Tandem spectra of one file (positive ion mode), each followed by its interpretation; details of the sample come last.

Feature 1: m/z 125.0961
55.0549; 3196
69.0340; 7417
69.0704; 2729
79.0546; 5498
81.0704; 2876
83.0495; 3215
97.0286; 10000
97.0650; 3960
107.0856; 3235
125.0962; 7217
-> Composition C8H13O+; not identified further. (p = 0.99). Retention 0.2 min.
Peak formulas, by exact mass: 55.0549: C4H7+ (C4H6O lost); 69.0340: C4H5O+ (C4H8 lost); 69.0704: C5H9+ (C3H4O lost); 79.0546: C6H7+ (C2H6O lost); 81.0704: C6H9+ (C2H4O lost); 83.0495: C5H7O+ (C3H6 lost); 97.0650: C6H9O+ (C2H4 lost); 107.0856: C8H11+ (H2O lost); 125.0962: C8H13O+ (precursor)

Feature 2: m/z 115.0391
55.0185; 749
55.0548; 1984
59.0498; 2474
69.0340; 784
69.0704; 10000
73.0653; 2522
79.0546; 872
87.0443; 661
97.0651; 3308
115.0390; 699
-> Ion formula probably C5H7O3+. This ion alone may not settle the call. Much of the strong signal is not assigned to this ion. Retention 0.2 min.

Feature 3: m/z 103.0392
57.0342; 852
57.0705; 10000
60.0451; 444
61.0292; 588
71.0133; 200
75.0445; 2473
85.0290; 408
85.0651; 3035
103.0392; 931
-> Losses from the precursor: CO to 75.0445. By mass alone: 75.0445 C3H7O2+. Formula: undetermined. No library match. Retention 0.2 min.

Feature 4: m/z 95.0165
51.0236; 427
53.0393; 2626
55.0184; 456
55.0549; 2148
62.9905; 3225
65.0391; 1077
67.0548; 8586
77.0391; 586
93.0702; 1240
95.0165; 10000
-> Losses from the precursor: CH4O to 62.9905. Formula: undetermined. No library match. Retention 0.2 min.

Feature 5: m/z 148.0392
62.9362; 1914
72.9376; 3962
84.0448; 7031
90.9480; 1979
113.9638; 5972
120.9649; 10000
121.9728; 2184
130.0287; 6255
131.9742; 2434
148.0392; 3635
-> Ion C8H6NO2+, likely [M+H]+ of C8H5NO2; structure open. Much of the strong signal is not assigned to this ion. Retention 0.2 min.

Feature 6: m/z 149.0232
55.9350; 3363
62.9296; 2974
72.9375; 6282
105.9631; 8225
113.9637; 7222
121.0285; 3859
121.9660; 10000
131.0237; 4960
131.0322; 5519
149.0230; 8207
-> Ion formula probably C8H5O3+. Much of the strong signal is not assigned to this ion. Retention 0.2 min.

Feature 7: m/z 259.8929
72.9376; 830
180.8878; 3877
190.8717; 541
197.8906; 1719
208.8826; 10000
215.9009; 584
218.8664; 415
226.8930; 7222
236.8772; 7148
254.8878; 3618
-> Reads as inorganic or metal-containing ion. (p = 0.80). Retention 0.2 min.

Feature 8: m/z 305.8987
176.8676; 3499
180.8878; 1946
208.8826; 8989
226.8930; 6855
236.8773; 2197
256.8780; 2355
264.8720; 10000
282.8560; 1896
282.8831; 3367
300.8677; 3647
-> Reads as inorganic or metal-containing ion. (p = 0.80). Retention 0.3 min.

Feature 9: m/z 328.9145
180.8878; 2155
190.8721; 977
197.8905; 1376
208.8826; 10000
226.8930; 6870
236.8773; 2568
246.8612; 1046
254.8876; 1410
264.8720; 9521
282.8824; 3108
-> Reads as inorganic or metal-containing ion. (p = 0.80). Retention 0.3 min.

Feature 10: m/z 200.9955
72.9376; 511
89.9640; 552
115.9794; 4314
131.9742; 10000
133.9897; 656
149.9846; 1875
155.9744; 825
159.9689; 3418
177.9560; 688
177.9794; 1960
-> Reads as inorganic or metal-containing ion. (p = 0.80). Retention 0.3 min.

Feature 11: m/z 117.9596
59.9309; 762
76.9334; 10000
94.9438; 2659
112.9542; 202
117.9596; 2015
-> Reads as inorganic or metal-containing ion. (p = 0.80). Retention 0.3 min.

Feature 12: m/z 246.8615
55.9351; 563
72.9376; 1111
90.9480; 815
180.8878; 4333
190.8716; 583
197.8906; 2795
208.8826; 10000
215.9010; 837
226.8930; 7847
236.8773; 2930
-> Reads as inorganic or metal-containing ion. (p = 0.80). Retention 0.3 min.

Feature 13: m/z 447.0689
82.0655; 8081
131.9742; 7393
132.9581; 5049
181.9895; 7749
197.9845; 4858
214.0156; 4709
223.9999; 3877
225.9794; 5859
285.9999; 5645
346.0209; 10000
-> By mass alone: 82.0655 C5H8N+. Formula: undetermined. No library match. Retention 0.3 min.

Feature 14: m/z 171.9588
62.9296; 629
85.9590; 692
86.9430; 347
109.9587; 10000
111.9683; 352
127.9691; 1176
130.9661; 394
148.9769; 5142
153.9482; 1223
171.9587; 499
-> Reads as inorganic or metal-containing ion. (p = 0.80). Retention 0.3 min.

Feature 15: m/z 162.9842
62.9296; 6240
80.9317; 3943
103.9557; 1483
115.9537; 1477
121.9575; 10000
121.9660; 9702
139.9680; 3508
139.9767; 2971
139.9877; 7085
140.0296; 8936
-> Reads as inorganic or metal-containing ion. (p = 0.65). Retention 0.3 min.

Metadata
MS platform: q-exactive plus
Run type: standard
Dataset: chronic-stage Chagas disease - inner vs outer left ventricle (mouse)
